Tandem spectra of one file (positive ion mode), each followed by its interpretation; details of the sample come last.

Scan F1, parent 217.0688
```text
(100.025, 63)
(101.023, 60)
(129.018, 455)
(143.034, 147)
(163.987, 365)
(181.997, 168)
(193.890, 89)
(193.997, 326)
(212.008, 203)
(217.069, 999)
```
Tentative composition C7H14NaO6+. This scan alone may not settle the call. Elutes at 46 s.

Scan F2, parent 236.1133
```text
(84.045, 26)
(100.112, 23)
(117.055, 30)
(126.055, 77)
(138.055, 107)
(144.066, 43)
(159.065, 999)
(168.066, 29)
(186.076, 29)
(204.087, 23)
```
[M+NH4]+ of C9H14O6, probably triacetin, CC(=O)OCC(COC(C)=O)OC(C)=O. Elutes at 47 s.
Structure candidates for C9H14O6 [M+NH4]+, most likely first: triacetin, CC(=O)OCC(COC(C)=O)OC(C)=O (0.77); 1,1-diacetyloxypropan-2-yl acetate, CC(=O)OC(C)C(OC(C)=O)OC(C)=O (0.04); other (0.19)
Peak formulas, by exact mass: 159.065 C7H11O4+ (C2H7NO2 lost)

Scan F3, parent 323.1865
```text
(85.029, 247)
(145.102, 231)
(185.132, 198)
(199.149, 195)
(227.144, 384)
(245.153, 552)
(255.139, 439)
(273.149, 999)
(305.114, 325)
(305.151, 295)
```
C18H27O5+; most likely C18H26O5 as [M+H]+. No structure assigned. Elutes at 38 s.
Peak formulas, by exact mass: 273.149 C17H21O3+ (CH6O2 lost); 255.139 C17H19O2+ (CH8O3 lost); 245.153 C16H21O2+ (C2H6O3 lost); 227.144 C16H19O+ (C2H8O4 lost); 199.149 C15H19+; 185.132 C14H17+; 85.029 C4H5O2+

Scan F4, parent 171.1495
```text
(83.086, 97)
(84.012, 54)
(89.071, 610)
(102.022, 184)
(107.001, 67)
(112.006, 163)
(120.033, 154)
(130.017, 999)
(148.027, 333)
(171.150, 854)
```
Ion formula C9H19N2O+; adduct and structure open. This scan alone may not settle the call. Much of the strong signal is not assigned to this ion. Elutes at 32 s.

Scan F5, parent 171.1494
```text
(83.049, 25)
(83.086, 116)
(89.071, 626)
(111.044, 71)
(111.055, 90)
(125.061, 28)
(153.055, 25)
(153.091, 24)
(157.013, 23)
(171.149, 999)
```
C9H19N2O+; most likely C9H18N2O as [M+H]+. No structure assigned. Elutes at 50 s.
Structure candidates for C9H18N2O [M+H]+, most likely first: 3-Cyclohexyl-1,1-dimethylurea, CN(C)C(=O)NC1CCCCC1 (0.12); 1-Cyclohexyl-3-ethylurea, CCNC(=O)NC1CCCCC1 (0.05); other (0.83)
Peak formulas, by exact mass: 171.149 C9H19N2O+ (precursor); 89.071 C3H9N2O+ (C6H10 lost); 83.086 C6H11+ (C3H8N2O lost)

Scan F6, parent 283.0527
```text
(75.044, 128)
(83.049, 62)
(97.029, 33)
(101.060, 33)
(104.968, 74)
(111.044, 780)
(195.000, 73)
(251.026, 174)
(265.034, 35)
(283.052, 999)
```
Mass differences fit CH4O to 251.026. By mass alone: 83.049 C5H7O+, 75.044 C3H7O2+. Tentative formulas, best first: C17H12ClO2+ (58% of fragment height). Elutes at 40 s.

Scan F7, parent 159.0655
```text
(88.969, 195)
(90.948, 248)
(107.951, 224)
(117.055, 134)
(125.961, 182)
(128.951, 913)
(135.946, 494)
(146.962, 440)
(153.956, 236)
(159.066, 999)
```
Ion formula C7H11O4+; adduct and structure open. Possibly formed in the source. Much of the strong signal is not assigned to this ion. Elutes at 31 s.

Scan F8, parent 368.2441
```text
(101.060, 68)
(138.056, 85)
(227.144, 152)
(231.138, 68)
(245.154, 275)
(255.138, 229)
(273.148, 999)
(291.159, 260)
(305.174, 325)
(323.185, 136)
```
C20H34NO5+; most likely C20H30O5 as [M+NH4]+. No structure assigned. Elutes at 45 s.
Peak formulas, by exact mass: 323.185 C18H27O5+ (C2H7N lost); 305.174 C18H25O4+ (C2H9NO lost); 291.159 C17H23O4+ (C3H11NO lost); 273.148 C17H21O3+ (C3H13NO2 lost); 255.138 C17H19O2+; 101.060 C5H9O2+

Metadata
Source given for the study: environmental samples
Mass spectrometer: Q Exactive
Extract: solid-phase extraction (PPL)
Setting: coral reef, Moorea
Material: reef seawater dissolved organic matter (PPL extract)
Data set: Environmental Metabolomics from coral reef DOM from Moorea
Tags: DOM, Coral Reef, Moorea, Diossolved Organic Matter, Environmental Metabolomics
